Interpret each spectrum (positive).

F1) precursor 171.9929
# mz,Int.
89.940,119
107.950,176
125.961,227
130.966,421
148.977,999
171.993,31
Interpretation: Likely inorganic or metal-containing ion. Elutes at 498 s.

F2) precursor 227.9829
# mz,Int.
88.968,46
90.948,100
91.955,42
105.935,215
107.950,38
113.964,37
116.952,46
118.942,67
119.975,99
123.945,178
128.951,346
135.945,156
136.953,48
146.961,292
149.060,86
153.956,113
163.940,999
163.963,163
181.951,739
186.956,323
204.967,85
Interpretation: Likely inorganic or metal-containing ion. Elutes at 498 s.

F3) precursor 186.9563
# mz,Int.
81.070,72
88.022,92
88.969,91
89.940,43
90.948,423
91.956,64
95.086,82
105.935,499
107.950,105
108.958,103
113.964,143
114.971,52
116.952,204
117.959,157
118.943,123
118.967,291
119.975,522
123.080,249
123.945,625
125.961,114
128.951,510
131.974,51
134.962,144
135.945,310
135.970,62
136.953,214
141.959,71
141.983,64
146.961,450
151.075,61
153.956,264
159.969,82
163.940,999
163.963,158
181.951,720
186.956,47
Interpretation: Likely inorganic or metal-containing ion. Elutes at 499 s.

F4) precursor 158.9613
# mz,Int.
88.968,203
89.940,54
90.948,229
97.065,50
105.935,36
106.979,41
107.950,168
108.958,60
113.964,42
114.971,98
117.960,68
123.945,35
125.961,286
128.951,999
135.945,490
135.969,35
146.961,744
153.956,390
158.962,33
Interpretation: Likely inorganic or metal-containing ion. Elutes at 500 s.

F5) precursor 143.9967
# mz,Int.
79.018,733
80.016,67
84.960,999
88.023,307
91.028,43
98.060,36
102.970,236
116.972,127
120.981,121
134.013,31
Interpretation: Likely calcium adduct ion: CaC3H6NO3+. Elutes at 500 s.

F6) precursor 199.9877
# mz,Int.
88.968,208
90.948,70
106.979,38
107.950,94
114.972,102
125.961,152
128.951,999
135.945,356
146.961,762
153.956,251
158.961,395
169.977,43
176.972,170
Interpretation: Likely inorganic or metal-containing ion. Elutes at 501 s.

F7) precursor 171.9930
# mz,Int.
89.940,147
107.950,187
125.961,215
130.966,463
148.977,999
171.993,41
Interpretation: Likely inorganic or metal-containing ion. Elutes at 504 s.

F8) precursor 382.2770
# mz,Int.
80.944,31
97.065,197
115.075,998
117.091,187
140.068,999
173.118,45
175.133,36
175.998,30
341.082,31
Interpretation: Ion C18H40NO7+, likely [M+NH4]+ of C18H36O7; structure open. A better scan would help confirm this. Elutes at 504 s.
Peak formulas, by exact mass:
  m/z 97.065 C6H9O+
  m/z 115.075 C6H11O2+
  m/z 117.091 C6H13O2+
  m/z 173.118 C9H17O3+

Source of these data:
Run details: blank or medium control
